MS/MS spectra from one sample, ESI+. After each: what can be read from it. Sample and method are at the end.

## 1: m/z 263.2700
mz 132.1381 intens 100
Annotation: Best ion formula, uncertain: C14H35N2O2+. Estimated probability 0.74. RT = 25.0 min.
Assigned peaks: 132.1381: C7H18NO+ (loss of C7H17NO)

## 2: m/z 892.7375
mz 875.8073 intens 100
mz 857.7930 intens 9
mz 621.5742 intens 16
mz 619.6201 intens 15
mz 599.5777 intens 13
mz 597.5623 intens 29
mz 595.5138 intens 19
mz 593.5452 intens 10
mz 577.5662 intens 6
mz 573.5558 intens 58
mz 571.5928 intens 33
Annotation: Best ion formula, uncertain: C57H98NO6+. RT = 26.2 min

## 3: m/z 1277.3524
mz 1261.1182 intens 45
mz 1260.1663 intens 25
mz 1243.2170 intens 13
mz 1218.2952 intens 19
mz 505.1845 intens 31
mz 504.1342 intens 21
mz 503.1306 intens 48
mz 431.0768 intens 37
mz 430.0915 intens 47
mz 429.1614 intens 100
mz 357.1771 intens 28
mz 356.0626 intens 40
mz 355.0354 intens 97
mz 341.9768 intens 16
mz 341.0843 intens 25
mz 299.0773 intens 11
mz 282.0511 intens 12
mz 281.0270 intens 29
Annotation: Likely siloxane background ion. This scan alone may not settle the call. Estimated probability 0.93. RT = 26.3 min

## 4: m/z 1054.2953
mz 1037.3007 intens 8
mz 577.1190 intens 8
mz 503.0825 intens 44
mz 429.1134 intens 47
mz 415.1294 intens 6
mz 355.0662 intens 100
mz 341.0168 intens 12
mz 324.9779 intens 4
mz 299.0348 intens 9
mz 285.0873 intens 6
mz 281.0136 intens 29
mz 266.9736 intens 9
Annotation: Likely siloxane background ion. This scan alone may not settle the call. Estimated probability 0.93. RT = 25.1 min

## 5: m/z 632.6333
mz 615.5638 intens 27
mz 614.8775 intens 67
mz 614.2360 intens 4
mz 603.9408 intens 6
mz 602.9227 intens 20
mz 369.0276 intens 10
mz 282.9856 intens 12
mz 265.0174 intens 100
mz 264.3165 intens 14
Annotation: Composition C42H82NO2+; not identified further. This scan alone may not settle the call. Much of the strong signal is not assigned to this ion. RT = 25.3 min

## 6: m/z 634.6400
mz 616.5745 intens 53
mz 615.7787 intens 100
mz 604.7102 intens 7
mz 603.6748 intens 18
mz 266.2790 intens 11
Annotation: Best ion formula, uncertain: C42H82NO2+. What was isolated is the M+2 isotope of that ion. RT = 25.3 min

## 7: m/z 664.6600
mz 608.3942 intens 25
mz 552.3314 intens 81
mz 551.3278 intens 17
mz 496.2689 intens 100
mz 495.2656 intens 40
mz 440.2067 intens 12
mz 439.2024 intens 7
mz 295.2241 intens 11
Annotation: Best ion formula, uncertain: C43H86NO3+. Much of the strong signal is not assigned to this ion. RT = 25.8 min

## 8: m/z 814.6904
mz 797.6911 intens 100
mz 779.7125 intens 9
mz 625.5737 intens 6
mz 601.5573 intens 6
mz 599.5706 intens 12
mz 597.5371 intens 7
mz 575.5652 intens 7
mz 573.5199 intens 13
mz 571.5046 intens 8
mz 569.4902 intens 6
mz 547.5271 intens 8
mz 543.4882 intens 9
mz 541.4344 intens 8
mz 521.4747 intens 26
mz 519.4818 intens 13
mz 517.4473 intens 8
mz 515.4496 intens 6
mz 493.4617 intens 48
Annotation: Best ion formula, uncertain: C51H92NO6+. Estimated probability 0.76. RT = 26.0 min.
Assigned peaks: 493.4617: C32H61O3+ | 517.4473: C30H61O6+ | 569.4902: C38H65O3+ | 625.5737: C39H77O5+ (loss of C12H15NO) | 797.6911: C51H91NO5+•

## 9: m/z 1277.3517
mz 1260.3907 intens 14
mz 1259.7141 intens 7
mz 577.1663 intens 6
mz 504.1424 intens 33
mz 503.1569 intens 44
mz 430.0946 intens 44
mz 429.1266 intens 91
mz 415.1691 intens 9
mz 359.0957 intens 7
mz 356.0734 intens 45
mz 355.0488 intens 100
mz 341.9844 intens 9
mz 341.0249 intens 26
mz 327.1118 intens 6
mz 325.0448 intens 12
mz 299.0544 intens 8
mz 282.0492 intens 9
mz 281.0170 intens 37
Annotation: Likely siloxane background ion. This scan alone may not settle the call. Estimated probability 0.93. RT = 26.2 min

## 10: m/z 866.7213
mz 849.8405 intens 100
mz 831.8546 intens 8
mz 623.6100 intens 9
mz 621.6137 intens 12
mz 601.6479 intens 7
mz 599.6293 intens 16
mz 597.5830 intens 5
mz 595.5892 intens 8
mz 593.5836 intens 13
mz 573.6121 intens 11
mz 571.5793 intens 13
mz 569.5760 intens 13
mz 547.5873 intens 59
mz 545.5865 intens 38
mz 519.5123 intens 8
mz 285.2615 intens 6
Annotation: Best ion formula, uncertain: C55H96NO6+. RT = 26.3 min

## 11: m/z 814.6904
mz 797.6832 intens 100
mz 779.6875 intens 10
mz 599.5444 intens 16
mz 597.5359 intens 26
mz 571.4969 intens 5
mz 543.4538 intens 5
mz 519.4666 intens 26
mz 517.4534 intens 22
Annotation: Best ion formula, uncertain: C51H92NO6+. This scan alone may not settle the call. RT = 25.8 min

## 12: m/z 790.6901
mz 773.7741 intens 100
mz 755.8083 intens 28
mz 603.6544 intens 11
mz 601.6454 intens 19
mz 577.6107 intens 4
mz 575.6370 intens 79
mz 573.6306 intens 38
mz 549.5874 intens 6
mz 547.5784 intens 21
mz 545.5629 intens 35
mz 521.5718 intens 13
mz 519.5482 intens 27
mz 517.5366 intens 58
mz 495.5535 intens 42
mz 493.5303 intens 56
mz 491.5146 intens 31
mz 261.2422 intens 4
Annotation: Best ion formula, uncertain: C49H92NO6+. RT = 26.3 min

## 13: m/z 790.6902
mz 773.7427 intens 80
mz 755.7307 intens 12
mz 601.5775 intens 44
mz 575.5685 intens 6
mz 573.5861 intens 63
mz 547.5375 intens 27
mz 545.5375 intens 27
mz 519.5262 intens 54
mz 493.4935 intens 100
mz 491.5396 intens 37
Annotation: Best ion formula, uncertain: C49H92NO6+. RT = 26.1 min

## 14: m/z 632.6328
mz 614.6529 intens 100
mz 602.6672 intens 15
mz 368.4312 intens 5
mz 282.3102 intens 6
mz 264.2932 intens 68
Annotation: Best ion formula, uncertain: C42H82NO2+. This scan alone may not settle the call. Much of the strong signal is not assigned to this ion. RT = 25.4 min

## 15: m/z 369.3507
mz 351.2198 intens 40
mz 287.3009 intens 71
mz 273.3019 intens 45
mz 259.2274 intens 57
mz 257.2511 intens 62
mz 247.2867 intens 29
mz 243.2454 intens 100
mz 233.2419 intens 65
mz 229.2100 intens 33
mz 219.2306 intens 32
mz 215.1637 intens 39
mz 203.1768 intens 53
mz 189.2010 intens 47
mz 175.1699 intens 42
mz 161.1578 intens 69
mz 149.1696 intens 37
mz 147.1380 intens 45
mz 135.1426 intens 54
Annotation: Composition C27H45+; not identified further. This scan alone may not settle the call. Much of the strong signal is not assigned to this ion. RT = 26.1 min

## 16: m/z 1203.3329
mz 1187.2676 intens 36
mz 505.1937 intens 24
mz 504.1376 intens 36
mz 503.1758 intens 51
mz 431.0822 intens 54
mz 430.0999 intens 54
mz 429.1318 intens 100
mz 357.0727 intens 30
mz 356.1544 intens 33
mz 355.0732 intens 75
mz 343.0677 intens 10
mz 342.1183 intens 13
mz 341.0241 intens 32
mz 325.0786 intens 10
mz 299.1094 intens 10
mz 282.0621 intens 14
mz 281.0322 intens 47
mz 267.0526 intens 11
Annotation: Likely siloxane background ion. This scan alone may not settle the call. Estimated probability 0.93. RT = 25.9 min

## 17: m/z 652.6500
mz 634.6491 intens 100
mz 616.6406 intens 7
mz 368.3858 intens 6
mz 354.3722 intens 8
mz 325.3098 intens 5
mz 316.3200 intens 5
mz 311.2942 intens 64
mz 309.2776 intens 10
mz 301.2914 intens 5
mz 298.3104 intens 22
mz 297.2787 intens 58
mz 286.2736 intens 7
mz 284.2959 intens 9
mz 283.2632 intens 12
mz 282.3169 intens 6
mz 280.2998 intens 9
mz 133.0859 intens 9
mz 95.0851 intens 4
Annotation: Best ion formula, uncertain: C42H84NO3+. What was isolated is the M+2 isotope of that ion. Estimated probability 0.58. RT = 25.4 min

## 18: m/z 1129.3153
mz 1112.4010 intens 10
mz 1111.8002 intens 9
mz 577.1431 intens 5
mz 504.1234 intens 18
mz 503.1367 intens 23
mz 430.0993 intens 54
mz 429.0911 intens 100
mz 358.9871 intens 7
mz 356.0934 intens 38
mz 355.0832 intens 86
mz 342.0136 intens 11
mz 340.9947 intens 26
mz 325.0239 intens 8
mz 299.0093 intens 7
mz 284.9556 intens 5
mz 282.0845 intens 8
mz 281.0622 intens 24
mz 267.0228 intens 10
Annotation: Likely siloxane background ion. This scan alone may not settle the call. Estimated probability 0.93. RT = 25.5 min

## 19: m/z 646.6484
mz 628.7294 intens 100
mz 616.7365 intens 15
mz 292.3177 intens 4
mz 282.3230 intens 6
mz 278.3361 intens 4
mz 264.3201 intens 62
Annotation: Best ion formula, uncertain: C43H84NO2+. This scan alone may not settle the call. Much of the strong signal is not assigned to this ion. RT = 25.7 min

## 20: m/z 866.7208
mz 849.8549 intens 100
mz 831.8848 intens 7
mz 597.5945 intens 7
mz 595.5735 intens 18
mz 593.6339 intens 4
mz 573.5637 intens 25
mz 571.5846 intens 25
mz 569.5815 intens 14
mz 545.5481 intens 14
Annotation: Best ion formula, uncertain: C55H96NO6+. Much of the strong signal is not assigned to this ion. RT = 26.1 min

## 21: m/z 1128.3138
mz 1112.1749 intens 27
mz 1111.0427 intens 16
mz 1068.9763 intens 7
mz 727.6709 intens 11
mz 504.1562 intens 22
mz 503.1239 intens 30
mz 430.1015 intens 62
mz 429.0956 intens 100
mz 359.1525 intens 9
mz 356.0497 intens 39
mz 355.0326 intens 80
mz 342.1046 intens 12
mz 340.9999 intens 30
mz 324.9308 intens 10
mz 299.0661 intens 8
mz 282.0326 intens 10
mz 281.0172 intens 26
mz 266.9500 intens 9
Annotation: Likely siloxane background ion. This scan alone may not settle the call. Estimated probability 0.93. RT = 25.7 min

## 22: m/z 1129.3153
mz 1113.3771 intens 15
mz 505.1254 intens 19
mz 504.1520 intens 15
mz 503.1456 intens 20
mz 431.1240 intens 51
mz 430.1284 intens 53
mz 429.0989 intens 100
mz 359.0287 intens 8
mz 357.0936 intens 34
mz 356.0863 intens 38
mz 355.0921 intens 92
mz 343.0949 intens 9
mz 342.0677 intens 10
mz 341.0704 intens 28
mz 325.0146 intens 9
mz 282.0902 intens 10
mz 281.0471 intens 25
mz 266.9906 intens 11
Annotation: Likely siloxane background ion. This scan alone may not settle the call. Estimated probability 0.93. RT = 25.5 min

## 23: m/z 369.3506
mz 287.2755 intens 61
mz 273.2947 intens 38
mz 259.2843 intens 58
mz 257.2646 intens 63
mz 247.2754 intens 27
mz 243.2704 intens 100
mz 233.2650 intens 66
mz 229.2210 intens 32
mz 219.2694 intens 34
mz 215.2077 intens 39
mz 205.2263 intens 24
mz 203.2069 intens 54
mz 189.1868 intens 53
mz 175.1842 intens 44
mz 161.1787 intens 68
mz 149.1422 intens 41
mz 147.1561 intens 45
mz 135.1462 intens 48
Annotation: Composition C27H45+; not identified further. This scan alone may not settle the call. Much of the strong signal is not assigned to this ion. RT = 25.8 min

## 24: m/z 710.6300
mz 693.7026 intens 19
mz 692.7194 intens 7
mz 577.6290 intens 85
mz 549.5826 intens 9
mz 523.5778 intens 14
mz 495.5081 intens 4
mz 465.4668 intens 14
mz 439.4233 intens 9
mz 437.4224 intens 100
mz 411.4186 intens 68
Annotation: Composition C43H84NO6+; not identified further. This scan alone may not settle the call. Estimated probability 0.97. RT = 25.5 min.
Assigned peaks: 411.4186: C27H55O2+ | 465.4668: C31H61O2+ | 577.6290: C40H81O+ (loss of C3H3NO5)

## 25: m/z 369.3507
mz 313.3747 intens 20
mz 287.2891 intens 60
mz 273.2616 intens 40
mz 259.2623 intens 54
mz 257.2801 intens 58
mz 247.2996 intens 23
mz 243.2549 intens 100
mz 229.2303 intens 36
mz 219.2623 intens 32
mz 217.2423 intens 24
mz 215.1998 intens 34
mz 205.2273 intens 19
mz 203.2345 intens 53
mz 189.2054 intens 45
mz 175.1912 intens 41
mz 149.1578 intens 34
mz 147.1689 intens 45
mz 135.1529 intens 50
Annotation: Composition C27H45+; not identified further. This scan alone may not settle the call. Much of the strong signal is not assigned to this ion. RT = 25.4 min

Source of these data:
Instrument: LTQ Velos ETD
Sample: method: LC-MS/MS lipidomics, positive mode; run type: pooled QC
Dataset: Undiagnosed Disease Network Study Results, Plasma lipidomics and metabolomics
